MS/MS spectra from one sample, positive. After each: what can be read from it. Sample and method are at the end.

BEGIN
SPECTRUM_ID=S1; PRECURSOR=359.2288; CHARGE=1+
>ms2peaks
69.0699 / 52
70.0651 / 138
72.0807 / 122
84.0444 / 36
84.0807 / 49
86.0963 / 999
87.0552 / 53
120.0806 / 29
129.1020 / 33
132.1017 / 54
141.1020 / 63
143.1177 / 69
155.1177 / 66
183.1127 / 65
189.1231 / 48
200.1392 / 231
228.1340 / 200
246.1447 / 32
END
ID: [M+H]+ of C16H30N4O5; a weak lead is Asn-Leu-Ile, CCC(C)C(NC(=O)C(CC(C)C)NC(=O)C(N)CC(N)=O)C(=O)O or something close to it. tR 145 s.
Annotated peaks: 69.0699 C5H9+; 70.0651 C4H8N+; 72.0807 C4H10N+; 84.0807 C5H10N+; 86.0963 C5H12N+; 87.0552 C3H7N2O+; 132.1017 C6H14NO2+; 141.1020 C7H13N2O+; 143.1177 C7H15N2O+; 155.1177 C8H15N2O+; 183.1127 C9H15N2O2+; 189.1231 C8H17N2O3+; 200.1392 C9H18N3O2+; 228.1340 C10H18N3O3+
Chance of each structure for C16H30N4O5 [M+H]+: Asn-Ile-Ile, CCC(C)C(NC(=O)C(NC(=O)C(N)CC(N)=O)C(C)CC)C(=O)O (0.10); Asn-Ile-Leu, CCC(C)C(NC(=O)C(N)CC(N)=O)C(=O)NC(CC(C)C)C(=O)O (0.04); Asn-Leu-Ile, CCC(C)C(NC(=O)C(CC(C)C)NC(=O)C(N)CC(N)=O)C(=O)O (0.04); not listed (0.82)

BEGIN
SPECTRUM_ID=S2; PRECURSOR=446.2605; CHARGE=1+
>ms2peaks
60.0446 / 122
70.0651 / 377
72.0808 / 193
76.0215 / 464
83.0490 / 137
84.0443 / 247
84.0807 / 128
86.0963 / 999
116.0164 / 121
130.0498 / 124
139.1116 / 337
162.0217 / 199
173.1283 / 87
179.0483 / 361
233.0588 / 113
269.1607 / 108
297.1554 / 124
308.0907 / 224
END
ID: Likely formula C19H35N5O7 ([M+H]+, ion C19H36N5O7+). A better scan would help confirm this. tR 145 s.
Annotated peaks: 60.0446 C2H6NO+; 70.0651 C4H8N+; 72.0808 C4H10N+; 83.0490 C5H7O+; 84.0443 C4H6NO+; 84.0807 C5H10N+; 86.0963 C5H12N+; 130.0498 C5H8NO3+; 139.1116 C9H15O+; 173.1283 C8H17N2O2+; 179.0483 C13H7O+; 233.0588 C16H9O2+; 269.1607 C12H21N4O3+; 297.1554 C13H21N4O4+
Chance of each structure for C19H35N5O7 [M+H]+: CC(C)CC(NC(=O)C(CO)NC(=O)C(CCC(N)=O)NC(=O)C(N)C(C)C)C(=O)O (in silico) (0.09); CCC(C)C(NC(=O)C(CO)NC(=O)C(CCC(N)=O)NC(=O)C(N)C(C)C)C(=O)O (in silico) (0.05); not listed (0.86)

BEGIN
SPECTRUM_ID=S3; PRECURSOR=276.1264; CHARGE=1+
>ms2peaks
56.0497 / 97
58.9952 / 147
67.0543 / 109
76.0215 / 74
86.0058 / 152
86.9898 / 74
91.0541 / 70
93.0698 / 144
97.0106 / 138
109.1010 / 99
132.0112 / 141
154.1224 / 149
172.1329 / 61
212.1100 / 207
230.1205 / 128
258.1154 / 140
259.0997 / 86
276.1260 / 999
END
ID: [M+H]+ of C12H21NO4S; best candidate, uncertain: 2-(7-carboxyheptyl)-1,3-thiazolidine-4-carboxylic acid, O=C(O)CCCCCCCC1NC(C(=O)O)CS1. tR 146 s.
Annotated peaks: 56.0497 C3H6N+; 58.9952 C2H3S+; 67.0543 C5H7+; 76.0215 C2H6NS+; 86.0058 C3H4NS+; 86.9898 C3H3OS+; 91.0541 C7H7+; 93.0698 C7H9+; 97.0106 C5H5S+; 109.1010 C8H13+; 132.0112 C4H6NO2S+; 154.1224 C9H16NO+; 172.1329 C9H18NO2+; 212.1100 C11H18NOS+; 230.1205 C11H20NO2S+; 258.1154 C12H20NO3S+; 259.0997 C12H19O4S+; 276.1260 C12H22NO4S+ precursor
Chance of each structure for C12H21NO4S [M+H]+: 2-(7-carboxyheptyl)-1,3-thiazolidine-4-carboxylic acid, O=C(O)CCCCCCCC1NC(C(=O)O)CS1 (0.68); not listed (0.32)

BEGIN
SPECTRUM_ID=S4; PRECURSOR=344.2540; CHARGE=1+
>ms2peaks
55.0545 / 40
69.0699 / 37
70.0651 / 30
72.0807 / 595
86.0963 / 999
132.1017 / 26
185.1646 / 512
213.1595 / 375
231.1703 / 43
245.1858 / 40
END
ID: [M+H]+ of C17H33N3O4; a weak lead is Val-Leu-Ile, CCC(C)C(NC(=O)C(CC(C)C)NC(=O)C(N)C(C)C)C(=O)O or something close to it. tR 146 s.
Annotated peaks: 55.0545 C4H7+; 72.0807 C4H10N+; 86.0963 C5H12N+; 185.1646 C10H21N2O+; 213.1595 C11H21N2O2+; 231.1703 C11H23N2O3+
Chance of each structure for C17H33N3O4 [M+H]+: Val-Ile-Ile, CCC(C)C(NC(=O)C(NC(=O)C(N)C(C)C)C(C)CC)C(=O)O (0.06); Val-Ile-Leu, CCC(C)C(NC(=O)C(N)C(C)C)C(=O)NC(CC(C)C)C(=O)O (0.04); Val-Leu-Ile, CCC(C)C(NC(=O)C(CC(C)C)NC(=O)C(N)C(C)C)C(=O)O (0.03); not listed (0.87)

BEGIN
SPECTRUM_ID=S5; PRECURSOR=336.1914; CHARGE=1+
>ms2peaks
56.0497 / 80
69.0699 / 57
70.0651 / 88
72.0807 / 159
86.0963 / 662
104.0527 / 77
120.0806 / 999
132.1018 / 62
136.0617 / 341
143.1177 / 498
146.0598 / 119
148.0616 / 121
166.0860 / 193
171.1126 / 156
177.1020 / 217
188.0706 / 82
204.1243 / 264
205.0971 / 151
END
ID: [M+H]+ of C17H25N3O4; a weak lead is Gly-Leu-Phe, CC(C)CC(NC(=O)CN)C(=O)NC(Cc1ccccc1)C(=O)O or something close to it. tR 147 s.
Annotated peaks: 56.0497 C3H6N+; 69.0699 C5H9+; 70.0651 C4H8N+; 72.0807 C4H10N+; 86.0963 C5H12N+; 120.0806 C8H10N+; 132.1018 C6H14NO2+; 143.1177 C7H15N2O+; 146.0598 C9H8NO+; 166.0860 C9H12NO2+; 171.1126 C8H15N2O2+; 177.1020 C10H13N2O+; 188.0706 C11H10NO2+; 205.0971 C11H13N2O2+
Chance of each structure for C17H25N3O4 [M+H]+: Gly-Ile-Phe, CCC(C)C(NC(=O)CN)C(=O)NC(Cc1ccccc1)C(=O)O (0.22); Gly-Leu-Phe, CC(C)CC(NC(=O)CN)C(=O)NC(Cc1ccccc1)C(=O)O (0.19); not listed (0.59)

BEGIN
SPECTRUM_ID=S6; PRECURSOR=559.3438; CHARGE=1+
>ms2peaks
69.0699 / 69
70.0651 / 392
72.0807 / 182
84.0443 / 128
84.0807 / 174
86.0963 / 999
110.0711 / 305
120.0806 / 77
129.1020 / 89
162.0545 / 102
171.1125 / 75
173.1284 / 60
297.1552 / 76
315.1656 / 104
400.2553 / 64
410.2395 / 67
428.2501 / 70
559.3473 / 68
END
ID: Likely formula C25H46N6O8 ([M+H]+, ion C25H47N6O8+). A better scan would help confirm this. tR 148 s.
Annotated peaks: 69.0699 C5H9+; 70.0651 C4H8N+; 72.0807 C4H10N+; 84.0443 C4H6NO+; 84.0807 C5H10N+; 86.0963 C5H12N+; 110.0711 C5H8N3+; 120.0806 C8H10N+; 129.1020 C6H13N2O+; 162.0545 C9H8NO2+; 171.1125 C8H15N2O2+; 173.1284 C8H17N2O2+; 297.1552 C13H21N4O4+; 315.1656 C13H23N4O5+; 400.2553 C18H34N5O5+; 410.2395 C19H32N5O5+; 428.2501 C19H34N5O6+; 559.3473 C25H47N6O8+ precursor

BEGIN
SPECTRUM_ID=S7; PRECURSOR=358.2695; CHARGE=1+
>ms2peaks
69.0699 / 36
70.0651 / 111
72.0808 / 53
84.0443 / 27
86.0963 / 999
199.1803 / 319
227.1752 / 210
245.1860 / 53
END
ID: Likely formula C18H35N3O4 ([M+H]+, ion C18H36N3O4+). tR 150 s.
Annotated peaks: 70.0651 C4H8N+; 72.0808 C4H10N+; 86.0963 C5H12N+; 199.1803 C11H23N2O+; 227.1752 C12H23N2O2+; 245.1860 C12H25N2O3+
Chance of each structure for C18H35N3O4 [M+H]+: Leu-leu-leu, CC(C)CC(N)C(=O)NC(CC(C)C)C(=O)NC(CC(C)C)C(=O)O (0.15); Ile-Ile-Ile, CCC(C)C(N)C(=O)NC(C(=O)NC(C(=O)O)C(C)CC)C(C)CC (0.04); not listed (0.81)

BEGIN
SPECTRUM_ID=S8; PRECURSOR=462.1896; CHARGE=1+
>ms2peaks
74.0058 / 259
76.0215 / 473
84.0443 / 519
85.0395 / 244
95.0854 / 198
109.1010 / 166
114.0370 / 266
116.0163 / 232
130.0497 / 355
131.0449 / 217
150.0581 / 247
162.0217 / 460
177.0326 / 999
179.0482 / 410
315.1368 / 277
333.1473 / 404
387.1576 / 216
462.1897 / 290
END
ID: Likely formula C19H31N3O8S ([M+H]+, ion C19H32N3O8S+). tR 150 s.
Annotated peaks: 74.0058 C2H4NS+; 76.0215 C2H6NS+; 84.0443 C4H6NO+; 85.0395 C3H5N2O+; 95.0854 C7H11+; 109.1010 C8H13+; 114.0370 C5H8NS+; 116.0163 C4H6NOS+; 130.0497 C5H8NO3+; 131.0449 C4H7N2O3+; 150.0581 C5H12NO2S+; 162.0217 C5H8NO3S+; 315.1368 C14H23N2O4S+; 333.1473 C14H25N2O5S+; 387.1576 C17H27N2O6S+; 462.1897 C19H32N3O8S+ precursor
Chance of each structure for C19H31N3O8S [M+H]+: CCCCCC1OC(=O)CC1SCC(NC(=O)CCC(N)C(=O)O)C(=O)NCC(=O)O (in silico) (0.08); CCCCC=CC(CC(=O)O)SCC(NC(=O)CCC(N)C(=O)O)C(=O)NCC(=O)O (in silico) (0.03); not listed (0.89)

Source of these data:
Organism: Mus musculus
MS platform: Q Exactive
Material: stomach tissue
Method: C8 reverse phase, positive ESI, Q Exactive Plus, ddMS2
Health: Chagas disease (infected)
Time: 89 days
Stomach position: middle
Title: Mice GIMap Stomach Positive
